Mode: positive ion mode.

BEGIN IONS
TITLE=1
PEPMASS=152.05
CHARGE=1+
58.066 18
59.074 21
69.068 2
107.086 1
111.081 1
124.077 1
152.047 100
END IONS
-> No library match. Formula: undetermined. Low-mass fragments fit 58.066 C3H8N+. Retention 1797 s.

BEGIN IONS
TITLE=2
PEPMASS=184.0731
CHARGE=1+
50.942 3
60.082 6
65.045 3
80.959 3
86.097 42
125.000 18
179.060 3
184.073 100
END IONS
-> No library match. Formula: undetermined. Low-mass fragments fit 86.097 C5H12N+, 60.082 C3H10N+. Retention 1801 s.

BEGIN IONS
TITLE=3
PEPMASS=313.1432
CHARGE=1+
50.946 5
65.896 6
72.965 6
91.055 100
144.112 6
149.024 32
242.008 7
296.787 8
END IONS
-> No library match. Formula: undetermined. Low-mass fragments fit 91.055 C7H7+. Possible markers: 91.055 (benzyl or tropylium). Retention 2014 s.

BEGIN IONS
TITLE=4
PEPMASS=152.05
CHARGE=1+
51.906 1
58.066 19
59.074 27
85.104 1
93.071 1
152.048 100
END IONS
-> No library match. Formula: undetermined. Low-mass fragments fit 58.066 C3H8N+. Retention 2030 s.

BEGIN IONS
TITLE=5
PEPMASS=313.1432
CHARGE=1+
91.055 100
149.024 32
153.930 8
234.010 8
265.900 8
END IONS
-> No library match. Formula: undetermined. Low-mass fragments fit 91.055 C7H7+. Possible markers: 91.055 (benzyl or tropylium). Retention 2131 s.

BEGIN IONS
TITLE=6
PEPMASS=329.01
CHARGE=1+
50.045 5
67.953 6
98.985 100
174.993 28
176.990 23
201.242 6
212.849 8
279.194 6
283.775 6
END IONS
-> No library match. Formula: undetermined. Retention 2170 s.

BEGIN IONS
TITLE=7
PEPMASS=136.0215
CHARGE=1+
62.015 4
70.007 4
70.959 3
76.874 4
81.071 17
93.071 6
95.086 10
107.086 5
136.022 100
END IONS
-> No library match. Formula: undetermined. Retention 2243 s.

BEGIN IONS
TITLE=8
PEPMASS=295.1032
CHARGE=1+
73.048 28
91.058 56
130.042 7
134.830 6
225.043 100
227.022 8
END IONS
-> Likely siloxane background ion. Retention 2273 s.

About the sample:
Source: Microbacterium_sp
Mass spectrometer: Q Exactive
Preparation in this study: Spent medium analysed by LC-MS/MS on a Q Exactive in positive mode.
Method: Q Exactive, positive mode, LC-MS/MS
Strain: URHA0036
Material: spent medium
Treatment: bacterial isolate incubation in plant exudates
Dataset: Avena isolates exudates uptake
Tags: Avena, isolates, exudates, uptake
